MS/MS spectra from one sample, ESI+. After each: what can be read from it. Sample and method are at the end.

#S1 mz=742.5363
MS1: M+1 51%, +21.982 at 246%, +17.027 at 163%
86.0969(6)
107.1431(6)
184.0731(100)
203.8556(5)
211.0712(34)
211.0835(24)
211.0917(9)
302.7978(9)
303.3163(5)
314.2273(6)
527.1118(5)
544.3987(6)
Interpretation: Best ion formula, uncertain: C41H77NO8P+. Retention time: 595 s. Energy setting: 30.
Peaks: m/z 86.0969 C5H12N+; m/z 184.0731 C5H15NO4P+; m/z 211.0835 C10H13NO4+•; m/z 544.3987 C26H59NO8P+

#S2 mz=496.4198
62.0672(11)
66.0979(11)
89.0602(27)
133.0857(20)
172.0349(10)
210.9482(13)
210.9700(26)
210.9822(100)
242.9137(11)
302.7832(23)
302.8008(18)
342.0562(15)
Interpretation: Unassigned. Retention time: 595 s. Energy setting: 30.

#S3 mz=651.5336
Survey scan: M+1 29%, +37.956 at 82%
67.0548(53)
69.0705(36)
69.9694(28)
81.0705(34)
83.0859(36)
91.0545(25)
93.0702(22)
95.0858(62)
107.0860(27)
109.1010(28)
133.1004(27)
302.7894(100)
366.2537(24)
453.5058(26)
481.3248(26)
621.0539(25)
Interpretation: Best ion formula, uncertain: C43H71O4+. Retention time: 596 s. Energy setting: 30.
Peaks: m/z 67.0548 C5H7+; m/z 69.0705 C5H9+; m/z 81.0705 C6H9+; m/z 83.0859 C6H11+; m/z 91.0545 C7H7+; m/z 93.0702 C7H9+; m/z 95.0858 C7H11+; m/z 107.0860 C8H11+; m/z 109.1010 C8H13+

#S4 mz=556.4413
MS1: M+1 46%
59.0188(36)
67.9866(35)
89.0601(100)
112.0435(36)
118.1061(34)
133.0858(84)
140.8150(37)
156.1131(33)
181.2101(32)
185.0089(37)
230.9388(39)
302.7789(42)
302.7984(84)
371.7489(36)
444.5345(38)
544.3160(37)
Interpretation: Tentatively Octaethylene glycol monododecyl ether, CCCCCCCCCCCCOCCOCCOCCOCCOCCOCCOCCOCCO or a related isomer (C28H58O9, [M+NH4]+). Some main peaks are unassigned, so the spectrum may be mixed. Retention time: 596 s. Energy setting: 30.

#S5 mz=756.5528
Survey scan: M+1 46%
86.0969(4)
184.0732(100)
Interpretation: C42H79NO8P+; most likely C42H78NO8P as [M+H]+. No structure assigned. Retention time: 596 s. Energy setting: 30.
Peaks: m/z 86.0969 C5H12N+; m/z 184.0732 C5H15NO4P+

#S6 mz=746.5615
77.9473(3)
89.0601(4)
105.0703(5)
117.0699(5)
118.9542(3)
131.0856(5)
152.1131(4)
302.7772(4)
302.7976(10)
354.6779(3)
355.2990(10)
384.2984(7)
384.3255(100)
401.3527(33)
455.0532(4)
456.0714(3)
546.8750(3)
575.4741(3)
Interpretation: No confident match or formula. The spectrum may be mixed. Retention time: 597 s. Energy setting: 30.

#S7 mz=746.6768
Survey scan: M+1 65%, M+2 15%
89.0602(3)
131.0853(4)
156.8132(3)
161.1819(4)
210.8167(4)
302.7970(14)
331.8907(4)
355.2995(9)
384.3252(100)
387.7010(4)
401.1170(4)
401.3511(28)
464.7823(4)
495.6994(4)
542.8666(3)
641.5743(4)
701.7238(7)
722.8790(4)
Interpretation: Candidate ion formulas, none certain: C44H93NO5P+ 0.19. Retention time: 598 s. Energy setting: 30.

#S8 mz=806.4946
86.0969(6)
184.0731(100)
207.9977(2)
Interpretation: A weak lead: PS 38:7, C44H72NO10P, [M+H]+. The spectrum may be mixed. Retention time: 598 s. Energy setting: 30.
Peaks: m/z 86.0969 C5H12N+; m/z 184.0731 C5H15NO4P+

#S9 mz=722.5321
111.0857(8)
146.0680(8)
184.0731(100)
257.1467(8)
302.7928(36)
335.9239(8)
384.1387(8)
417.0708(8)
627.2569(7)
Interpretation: A weak lead: PS O-32:0, C38H76NO9P, [M+H]+. The spectrum may be mixed. Retention time: 599 s. Energy setting: 30.
Peaks: m/z 184.0731 C5H15NO4P+

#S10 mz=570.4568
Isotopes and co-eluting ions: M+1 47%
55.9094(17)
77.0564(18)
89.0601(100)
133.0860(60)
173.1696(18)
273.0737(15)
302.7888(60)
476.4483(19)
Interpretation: Unassigned. Retention time: 599 s. Energy setting: 30.

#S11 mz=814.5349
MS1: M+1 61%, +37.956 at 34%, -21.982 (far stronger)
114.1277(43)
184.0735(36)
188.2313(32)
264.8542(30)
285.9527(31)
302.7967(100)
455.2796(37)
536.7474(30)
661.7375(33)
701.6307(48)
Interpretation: Composition C45H78NNaO8P+; not identified further. Another ion of the same compound would help confirm this. Some main peaks are unassigned, so the spectrum may be mixed. Retention time: 600 s. Energy setting: 30.

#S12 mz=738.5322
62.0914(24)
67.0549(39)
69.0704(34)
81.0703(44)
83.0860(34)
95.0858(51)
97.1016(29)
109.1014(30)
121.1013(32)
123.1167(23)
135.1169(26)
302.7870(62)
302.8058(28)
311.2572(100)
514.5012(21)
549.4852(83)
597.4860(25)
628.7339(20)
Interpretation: Not annotated. The spectrum may be mixed. Retention time: 600 s. Energy setting: 30.

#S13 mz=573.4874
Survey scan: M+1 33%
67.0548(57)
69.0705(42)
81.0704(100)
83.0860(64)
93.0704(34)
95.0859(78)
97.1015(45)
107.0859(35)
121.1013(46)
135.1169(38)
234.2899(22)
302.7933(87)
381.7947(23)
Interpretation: Best ion formula, uncertain: C37H65O4+. The call may need more than this one scan. Retention time: 600 s. Energy setting: 30.
Peaks: m/z 67.0548 C5H7+; m/z 69.0705 C5H9+; m/z 81.0704 C6H9+; m/z 83.0860 C6H11+; m/z 93.0704 C7H9+; m/z 95.0859 C7H11+; m/z 97.1015 C7H13+; m/z 107.0859 C8H11+; m/z 121.1013 C9H13+; m/z 135.1169 C10H15+

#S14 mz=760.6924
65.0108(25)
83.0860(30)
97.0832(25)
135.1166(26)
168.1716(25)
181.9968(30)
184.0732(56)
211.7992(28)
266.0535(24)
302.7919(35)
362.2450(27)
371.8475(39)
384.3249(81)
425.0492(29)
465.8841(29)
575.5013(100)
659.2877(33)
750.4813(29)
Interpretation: Unassigned. The spectrum may be mixed. Retention time: 600 s. Energy setting: 30.

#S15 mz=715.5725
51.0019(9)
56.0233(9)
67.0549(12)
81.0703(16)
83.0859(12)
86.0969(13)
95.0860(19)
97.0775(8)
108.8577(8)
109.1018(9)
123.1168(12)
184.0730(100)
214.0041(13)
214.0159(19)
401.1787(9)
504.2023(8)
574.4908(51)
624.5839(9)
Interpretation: A weak lead: SM 35:2;O2, C40H79N2O6P, [M+H]+. A better scan would help confirm this. The spectrum may be mixed. Retention time: 601 s. Energy setting: 30.
Peaks: m/z 67.0549 C5H7+; m/z 81.0703 C6H9+; m/z 83.0859 C6H11+; m/z 86.0969 C5H12N+; m/z 95.0860 C7H11+; m/z 109.1018 C8H13+; m/z 123.1168 C9H15+; m/z 184.0730 C5H15NO4P+

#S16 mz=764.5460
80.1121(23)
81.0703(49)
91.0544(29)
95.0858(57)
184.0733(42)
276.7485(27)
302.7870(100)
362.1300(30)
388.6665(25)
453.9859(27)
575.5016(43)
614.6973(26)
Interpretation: Unknown. The spectrum may be mixed. Retention time: 601 s. Energy setting: 30.

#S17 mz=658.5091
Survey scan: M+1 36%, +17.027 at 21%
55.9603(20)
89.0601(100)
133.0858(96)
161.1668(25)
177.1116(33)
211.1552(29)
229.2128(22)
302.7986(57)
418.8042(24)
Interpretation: Best ion formula, uncertain: C33H72NO11+. Retention time: 601 s. Energy setting: 30.
Chance of each structure for C33H68O11 [M+NH4]+: C13-Alcohol-10-ethoxylate, CCCCCCCCCCCCCOCCOCCOCCOCCOCCOCCOCCOCCOCCOCCO (0.22); not listed (0.78)
Peaks: m/z 89.0601 C4H9O2+; m/z 133.0858 C6H13O3+; m/z 177.1116 C8H17O4+

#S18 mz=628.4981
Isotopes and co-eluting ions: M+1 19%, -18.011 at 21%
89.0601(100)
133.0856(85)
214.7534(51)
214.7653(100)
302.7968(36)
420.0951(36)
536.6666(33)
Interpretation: Best ion formula, uncertain: C32H70NO10+. Some main peaks are unassigned, so the spectrum may be mixed. Retention time: 602 s. Energy setting: 30.

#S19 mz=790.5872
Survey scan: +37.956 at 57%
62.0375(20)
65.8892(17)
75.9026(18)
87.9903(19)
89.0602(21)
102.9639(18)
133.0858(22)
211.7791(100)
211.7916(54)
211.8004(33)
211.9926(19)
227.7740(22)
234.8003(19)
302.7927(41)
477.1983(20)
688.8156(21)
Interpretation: Unknown. Retention time: 602 s. Energy setting: 30.

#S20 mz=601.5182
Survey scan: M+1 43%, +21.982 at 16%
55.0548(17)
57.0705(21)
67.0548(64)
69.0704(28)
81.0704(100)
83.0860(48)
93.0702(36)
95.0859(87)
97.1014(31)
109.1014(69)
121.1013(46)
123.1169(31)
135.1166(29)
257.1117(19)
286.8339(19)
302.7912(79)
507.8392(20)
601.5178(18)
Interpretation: Best ion formula, uncertain: C39H69O4+. Retention time: 603 s. Energy setting: 30.
Peaks: m/z 55.0548 C4H7+; m/z 57.0705 C4H9+; m/z 67.0548 C5H7+; m/z 69.0704 C5H9+; m/z 81.0704 C6H9+; m/z 83.0860 C6H11+; m/z 93.0702 C7H9+; m/z 95.0859 C7H11+; m/z 97.1014 C7H13+; m/z 109.1014 C8H13+; m/z 121.1013 C9H13+; m/z 123.1169 C9H15+; m/z 135.1166 C10H15+; m/z 601.5178 C39H69O4+ (precursor)

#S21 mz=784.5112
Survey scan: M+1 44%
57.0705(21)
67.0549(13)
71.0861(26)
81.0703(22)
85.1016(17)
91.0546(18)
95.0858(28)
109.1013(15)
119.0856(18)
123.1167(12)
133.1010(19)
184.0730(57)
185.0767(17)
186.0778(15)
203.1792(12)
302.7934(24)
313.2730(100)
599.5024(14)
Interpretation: Composition C42H75NO10P+; not identified further. Class: Glycerophospholipids. Retention time: 604 s. Energy setting: 30.
Peaks: m/z 57.0705 C4H9+; m/z 67.0549 C5H7+; m/z 71.0861 C5H11+; m/z 81.0703 C6H9+; m/z 85.1016 C6H13+; m/z 91.0546 C7H7+; m/z 95.0858 C7H11+; m/z 109.1013 C8H13+; m/z 119.0856 C9H11+; m/z 123.1167 C9H15+; m/z 133.1010 C10H13+; m/z 184.0730 C5H15NO4P+; m/z 203.1792 C15H23+

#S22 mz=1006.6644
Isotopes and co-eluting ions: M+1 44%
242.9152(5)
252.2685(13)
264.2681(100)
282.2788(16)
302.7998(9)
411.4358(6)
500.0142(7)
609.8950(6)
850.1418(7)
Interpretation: Composition C52H96NO17+; not identified further. Retention time: 604 s. Energy setting: 30.

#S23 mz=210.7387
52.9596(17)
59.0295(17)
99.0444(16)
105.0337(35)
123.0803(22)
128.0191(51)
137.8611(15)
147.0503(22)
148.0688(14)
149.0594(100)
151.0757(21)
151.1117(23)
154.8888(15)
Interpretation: Not annotated. The spectrum may be mixed. Retention time: 605 s. Energy setting: 30.

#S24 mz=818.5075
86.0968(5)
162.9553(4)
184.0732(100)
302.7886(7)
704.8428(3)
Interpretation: A weak lead: PC 36:5, C44H78NO8P, [M+K]+. Another ion of the same compound would help confirm this. The spectrum may be mixed. Retention time: 605 s. Energy setting: 30.
Peaks: m/z 86.0968 C5H12N+

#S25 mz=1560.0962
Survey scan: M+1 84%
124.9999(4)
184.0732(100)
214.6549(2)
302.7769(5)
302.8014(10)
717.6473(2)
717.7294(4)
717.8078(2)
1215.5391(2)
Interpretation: Probably PC 36:5, C44H78NO8P, as [2M+H]+. Another ion of the same compound would help confirm this. Retention time: 605 s. Energy setting: 30.
Peaks: m/z 184.0732 C5H15NO4P+

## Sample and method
Acquired on: Thermo Q Exactive HF-X Orbitrap
Method: data-dependent MS2, positive mode
Run type: pooled QC
Sample: chromatography: Reversed phase; Thermo Accucore C30 (150 x 2.1mm,2.6um); material: Hep3B Cells
Data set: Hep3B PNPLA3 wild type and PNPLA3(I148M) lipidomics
